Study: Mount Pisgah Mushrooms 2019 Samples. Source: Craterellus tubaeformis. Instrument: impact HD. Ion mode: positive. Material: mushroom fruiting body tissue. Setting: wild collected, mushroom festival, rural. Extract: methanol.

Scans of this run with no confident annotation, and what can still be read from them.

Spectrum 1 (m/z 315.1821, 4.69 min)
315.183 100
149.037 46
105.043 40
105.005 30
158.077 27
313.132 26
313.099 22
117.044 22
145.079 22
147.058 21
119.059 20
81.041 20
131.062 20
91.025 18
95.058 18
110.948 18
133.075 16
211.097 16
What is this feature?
Low-mass fragments fit 119.059 C7H7N2+, 117.044 C7H5N2+. No confident formula. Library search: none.

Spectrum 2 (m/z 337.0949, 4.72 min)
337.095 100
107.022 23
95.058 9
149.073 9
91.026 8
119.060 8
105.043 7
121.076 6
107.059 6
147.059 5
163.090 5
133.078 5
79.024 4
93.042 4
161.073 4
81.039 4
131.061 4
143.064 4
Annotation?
Low-mass fragments fit 131.061 C8H7N2+, 121.076 C7H9N2+, 119.060 C7H7N2+. No confident formula. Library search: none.

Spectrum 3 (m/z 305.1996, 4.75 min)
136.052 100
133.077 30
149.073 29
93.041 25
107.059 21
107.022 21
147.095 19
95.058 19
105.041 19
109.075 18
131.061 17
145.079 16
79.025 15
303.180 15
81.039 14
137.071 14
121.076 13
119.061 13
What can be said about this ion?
Low-mass fragments fit 131.061 C8H7N2+, 121.076 C7H9N2+, 109.075 C6H9N2+. No confident formula. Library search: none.

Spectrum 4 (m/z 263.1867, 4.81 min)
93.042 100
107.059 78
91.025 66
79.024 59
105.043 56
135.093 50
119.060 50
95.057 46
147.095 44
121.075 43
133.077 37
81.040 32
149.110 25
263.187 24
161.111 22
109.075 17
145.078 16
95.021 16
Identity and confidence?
Low-mass fragments fit 121.075 C7H9N2+, 119.060 C7H7N2+. No confident formula. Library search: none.

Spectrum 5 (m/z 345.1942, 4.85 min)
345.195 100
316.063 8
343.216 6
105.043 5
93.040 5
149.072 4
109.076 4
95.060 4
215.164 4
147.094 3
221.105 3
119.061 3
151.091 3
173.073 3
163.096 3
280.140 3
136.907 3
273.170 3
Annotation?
Low-mass fragments fit 119.061 C7H7N2+, 109.076 C6H9N2+, 95.060 C5H7N2+. No confident formula. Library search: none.

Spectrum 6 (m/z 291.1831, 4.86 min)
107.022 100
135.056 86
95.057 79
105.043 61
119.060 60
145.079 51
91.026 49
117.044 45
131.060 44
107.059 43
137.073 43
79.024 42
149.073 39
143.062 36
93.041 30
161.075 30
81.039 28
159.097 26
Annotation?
Low-mass fragments fit 131.060 C8H7N2+, 119.060 C7H7N2+, 117.044 C7H5N2+. No confident formula. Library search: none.

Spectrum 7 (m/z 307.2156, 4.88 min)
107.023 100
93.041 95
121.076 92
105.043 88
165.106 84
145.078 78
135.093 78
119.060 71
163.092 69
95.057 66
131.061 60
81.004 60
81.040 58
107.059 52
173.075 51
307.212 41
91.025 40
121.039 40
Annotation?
Low-mass fragments fit 121.076 C7H9N2+, 119.060 C7H7N2+. No confident formula. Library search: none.

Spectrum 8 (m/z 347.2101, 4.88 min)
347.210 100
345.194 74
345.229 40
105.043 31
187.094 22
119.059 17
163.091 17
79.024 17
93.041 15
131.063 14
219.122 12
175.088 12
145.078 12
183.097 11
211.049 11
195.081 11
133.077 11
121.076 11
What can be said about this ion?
Low-mass fragments fit 121.076 C7H9N2+. No confident formula. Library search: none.

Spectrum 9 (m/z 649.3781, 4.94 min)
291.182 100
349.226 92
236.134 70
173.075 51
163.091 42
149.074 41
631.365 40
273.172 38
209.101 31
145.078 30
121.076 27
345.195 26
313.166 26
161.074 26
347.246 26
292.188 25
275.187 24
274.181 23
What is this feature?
Mass differences fit H2O to 631.365. Low-mass fragments fit 121.076 C7H9N2+. No confident formula. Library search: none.

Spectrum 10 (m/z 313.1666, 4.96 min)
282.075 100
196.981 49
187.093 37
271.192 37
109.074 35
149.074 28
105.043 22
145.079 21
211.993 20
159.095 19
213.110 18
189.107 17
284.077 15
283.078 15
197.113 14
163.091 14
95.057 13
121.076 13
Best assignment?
Low-mass fragments fit 121.076 C7H9N2+. No confident formula. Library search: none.

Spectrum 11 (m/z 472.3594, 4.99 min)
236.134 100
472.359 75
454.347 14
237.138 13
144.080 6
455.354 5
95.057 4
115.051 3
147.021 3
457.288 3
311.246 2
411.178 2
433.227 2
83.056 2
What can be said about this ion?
Mass differences fit H2O to 454.347. Low-mass fragments fit 144.080 C10H10N+. No confident formula. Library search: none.

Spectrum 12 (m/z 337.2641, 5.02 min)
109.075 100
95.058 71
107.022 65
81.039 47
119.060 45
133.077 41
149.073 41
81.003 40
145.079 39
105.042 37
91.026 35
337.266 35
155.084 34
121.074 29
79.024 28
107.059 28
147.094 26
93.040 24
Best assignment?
Low-mass fragments fit 119.060 C7H7N2+. No confident formula. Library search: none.

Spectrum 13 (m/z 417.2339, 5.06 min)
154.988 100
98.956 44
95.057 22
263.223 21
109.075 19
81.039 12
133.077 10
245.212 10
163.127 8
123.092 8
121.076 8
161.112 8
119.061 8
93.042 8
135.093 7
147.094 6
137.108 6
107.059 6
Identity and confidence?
Low-mass fragments fit 123.092 C7H11N2+, 121.076 C7H9N2+, 119.061 C7H7N2+. No confident formula. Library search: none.

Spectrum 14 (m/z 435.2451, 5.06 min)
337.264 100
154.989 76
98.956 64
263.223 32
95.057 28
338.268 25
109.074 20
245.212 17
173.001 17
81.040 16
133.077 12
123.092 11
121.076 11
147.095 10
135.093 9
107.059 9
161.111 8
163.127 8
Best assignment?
Low-mass fragments fit 123.092 C7H11N2+, 121.076 C7H9N2+. No confident formula. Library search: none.

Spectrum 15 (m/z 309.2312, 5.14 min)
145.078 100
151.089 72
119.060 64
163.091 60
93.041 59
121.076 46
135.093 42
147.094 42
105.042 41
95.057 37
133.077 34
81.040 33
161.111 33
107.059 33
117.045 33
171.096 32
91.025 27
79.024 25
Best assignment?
Low-mass fragments fit 121.076 C7H9N2+, 119.060 C7H7N2+, 117.045 C7H5N2+. No confident formula. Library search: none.
